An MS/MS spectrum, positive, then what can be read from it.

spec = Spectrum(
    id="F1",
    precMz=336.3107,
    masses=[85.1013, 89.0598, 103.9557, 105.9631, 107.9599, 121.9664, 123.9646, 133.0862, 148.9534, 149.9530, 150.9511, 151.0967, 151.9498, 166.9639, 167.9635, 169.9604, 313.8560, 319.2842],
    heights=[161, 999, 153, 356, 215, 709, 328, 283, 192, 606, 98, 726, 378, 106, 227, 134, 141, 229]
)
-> Best ion formula, uncertain: C18H42NO4+. A better scan would help confirm this. Much of the strong signal is not assigned to this ion.

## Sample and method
Acquired on: Q Exactive
Preparation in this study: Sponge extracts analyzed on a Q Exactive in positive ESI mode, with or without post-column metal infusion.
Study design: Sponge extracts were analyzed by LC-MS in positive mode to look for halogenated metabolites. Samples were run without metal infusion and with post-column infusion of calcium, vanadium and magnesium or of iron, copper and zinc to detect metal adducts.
Sample metadata: method: positive mode, Fe/Cu/Zn infusion; material: sponge extract
Project: 06102022 QE pos-mode
MassIVE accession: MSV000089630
